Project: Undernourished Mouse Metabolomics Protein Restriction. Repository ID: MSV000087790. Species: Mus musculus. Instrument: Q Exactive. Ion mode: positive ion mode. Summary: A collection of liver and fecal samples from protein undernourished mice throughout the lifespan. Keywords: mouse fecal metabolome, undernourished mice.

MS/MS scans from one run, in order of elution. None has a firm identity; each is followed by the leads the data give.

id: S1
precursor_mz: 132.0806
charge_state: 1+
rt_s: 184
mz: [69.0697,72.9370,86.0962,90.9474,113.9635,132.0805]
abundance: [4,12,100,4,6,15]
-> Best ion formula, uncertain: C9H10N+. Much of the strong signal is not assigned to this ion.

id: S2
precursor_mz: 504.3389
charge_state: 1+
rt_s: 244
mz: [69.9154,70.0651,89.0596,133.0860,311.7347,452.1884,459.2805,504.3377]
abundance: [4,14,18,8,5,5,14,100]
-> Best ion formula, uncertain: C22H50NO11+. A better scan would help confirm this. Estimated probability 0.84.
Assigned peaks: 504.3377 C22H50NO11+ (precursor); 133.0860 C6H13O3+; 89.0596 C4H9O2+

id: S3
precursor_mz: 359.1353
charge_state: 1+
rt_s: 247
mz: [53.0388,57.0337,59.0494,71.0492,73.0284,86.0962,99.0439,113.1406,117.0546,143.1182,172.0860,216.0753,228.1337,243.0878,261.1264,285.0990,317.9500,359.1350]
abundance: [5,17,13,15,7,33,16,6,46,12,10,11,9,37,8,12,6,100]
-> Likely formula C17H18N4O5 ([M+H]+, ion C17H19N4O5+). Estimated probability 0.73.
Candidates, with the chance of each: CC(=O)C(O)C(O)Cn1c2nc(=O)[nH]c(=O)c-2nc2cc(C)c(C)cc21 as [M+H]+: 0.16; Cc1cc2nc3c(=O)[nH]c(=O)nc-3n(CC3OCC(O)C3O)c2cc1C as [M+H]+: 0.15; Riboflavin, Cc1cc2nc3c(=O)[nH]c(=O)nc-3n(CC(O)C(O)C(O)CO)c2cc1C as [M+H-H2O]+: 0.05; Cc1cc2nc3c(=O)[nH]c(=O)nc-3n(CC(O)C3COCO3)c2cc1C as [M+H]+: 0.04; none of these: 0.60
Assigned peaks: 359.1350 C17H19N4O5+ (precursor); 285.0990 C16H15NO4+•; 216.0753 C11H10N3O2+; 172.0860 C10H10N3+; 117.0546 C5H9O3+; 99.0439 C5H7O2+; 86.0962 C5H12N+; 73.0284 C3H5O2+; 71.0492 C4H7O+; 59.0494 C3H7O+; 57.0337 C3H5O+; 53.0388 C4H5+

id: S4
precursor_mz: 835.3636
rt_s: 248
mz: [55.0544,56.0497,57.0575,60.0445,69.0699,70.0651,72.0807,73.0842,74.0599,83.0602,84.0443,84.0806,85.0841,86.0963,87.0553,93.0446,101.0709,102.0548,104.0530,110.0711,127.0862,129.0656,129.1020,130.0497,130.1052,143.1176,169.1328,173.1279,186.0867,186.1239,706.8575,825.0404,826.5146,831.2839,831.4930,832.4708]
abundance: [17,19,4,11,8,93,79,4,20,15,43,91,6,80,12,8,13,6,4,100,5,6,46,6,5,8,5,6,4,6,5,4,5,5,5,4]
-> Fragments with one fitting formula: 173.1279 C8H17N2O2+, 143.1176 C7H15N2O+, 130.0497 C5H8NO3+, 129.1020 C6H13N2O+, 129.0656 C5H9N2O2+, 102.0548 C4H8NO2+, 101.0709 C4H9N2O+, 93.0446 C5H5N2+, 87.0553 C3H7N2O+, 86.0963 C5H12N+, 84.0806 C5H10N+, 84.0443 C4H6NO+, 83.0602 C4H7N2+, 74.0599 C3H8NO+, 72.0807 C4H10N+, 70.0651 C4H8N+, 69.0699 C5H9+, 60.0445 C2H6NO+, 56.0497 C3H6N+, 55.0544 C4H7+.

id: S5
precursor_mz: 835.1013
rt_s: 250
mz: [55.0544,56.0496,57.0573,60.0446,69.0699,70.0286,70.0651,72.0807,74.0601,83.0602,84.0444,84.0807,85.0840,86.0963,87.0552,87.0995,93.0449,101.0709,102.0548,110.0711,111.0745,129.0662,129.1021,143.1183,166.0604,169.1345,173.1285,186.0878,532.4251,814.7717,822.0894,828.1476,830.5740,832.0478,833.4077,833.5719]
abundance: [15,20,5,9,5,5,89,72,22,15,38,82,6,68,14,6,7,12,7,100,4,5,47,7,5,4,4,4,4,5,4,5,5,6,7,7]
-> Fragments with one fitting formula: 129.1021 C6H13N2O+, 110.0711 C5H8N3+, 102.0548 C4H8NO2+, 101.0709 C4H9N2O+, 93.0449 C5H5N2+, 87.0552 C3H7N2O+, 86.0963 C5H12N+, 84.0807 C5H10N+, 84.0444 C4H6NO+, 83.0602 C4H7N2+, 74.0601 C3H8NO+, 72.0807 C4H10N+, 70.0651 C4H8N+, 69.0699 C5H9+, 60.0446 C2H6NO+, 56.0496 C3H6N+, 55.0544 C4H7+.

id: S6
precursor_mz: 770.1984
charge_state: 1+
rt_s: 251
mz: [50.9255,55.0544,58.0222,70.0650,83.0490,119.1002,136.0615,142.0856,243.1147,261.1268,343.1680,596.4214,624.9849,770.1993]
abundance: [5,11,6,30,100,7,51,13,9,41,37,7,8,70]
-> Fragments with one fitting formula: 142.0856 C7H12NO2+, 83.0490 C5H7O+, 70.0650 C4H8N+, 55.0544 C4H7+.

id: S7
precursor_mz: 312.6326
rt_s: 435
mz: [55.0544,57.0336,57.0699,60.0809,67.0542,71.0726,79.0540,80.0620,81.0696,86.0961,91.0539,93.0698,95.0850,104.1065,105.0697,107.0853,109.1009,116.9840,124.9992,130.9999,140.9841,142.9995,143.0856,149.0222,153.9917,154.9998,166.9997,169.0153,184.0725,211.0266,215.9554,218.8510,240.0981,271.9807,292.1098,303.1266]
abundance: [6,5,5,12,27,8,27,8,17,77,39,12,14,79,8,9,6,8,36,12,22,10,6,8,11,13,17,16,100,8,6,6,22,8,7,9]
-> Fragments with one fitting formula: 109.1009 C8H13+, 107.0853 C8H11+, 105.0697 C8H9+, 104.1065 C5H14NO+, 95.0850 C7H11+, 93.0698 C7H9+, 91.0539 C7H7+, 86.0961 C5H12N+, 81.0696 C6H9+, 79.0540 C6H7+, 67.0542 C5H7+, 60.0809 C3H10N+, 57.0699 C4H9+, 55.0544 C4H7+.

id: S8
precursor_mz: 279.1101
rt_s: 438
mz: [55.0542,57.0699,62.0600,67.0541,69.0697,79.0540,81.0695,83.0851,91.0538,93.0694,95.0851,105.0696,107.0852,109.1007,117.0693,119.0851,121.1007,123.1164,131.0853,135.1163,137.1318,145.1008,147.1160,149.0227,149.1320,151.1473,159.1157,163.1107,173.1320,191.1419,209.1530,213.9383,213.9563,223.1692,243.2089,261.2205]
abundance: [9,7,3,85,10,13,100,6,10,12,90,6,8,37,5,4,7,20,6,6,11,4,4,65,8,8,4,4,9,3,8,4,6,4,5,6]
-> Fragments with one fitting formula: 131.0853 C10H11+, 123.1164 C9H15+, 121.1007 C9H13+, 109.1007 C8H13+, 107.0852 C8H11+, 105.0696 C8H9+, 95.0851 C7H11+, 93.0694 C7H9+, 91.0538 C7H7+, 83.0851 C6H11+, 81.0695 C6H9+, 79.0540 C6H7+, 69.0697 C5H9+, 67.0541 C5H7+, 57.0699 C4H9+, 55.0542 C4H7+.

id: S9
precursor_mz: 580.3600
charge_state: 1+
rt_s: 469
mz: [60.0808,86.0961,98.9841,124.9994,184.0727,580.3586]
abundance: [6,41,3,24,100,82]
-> Likely formula C28H54NO9P ([M+H]+, ion C28H55NO9P+). Likely class: Glycerophospholipids. Estimated probability 0.78.
Assigned peaks: 580.3586 C28H55NO9P+ (precursor); 184.0727 C5H15NO4P+; 124.9994 C2H6O4P+; 86.0961 C5H12N+; 60.0808 C3H10N+
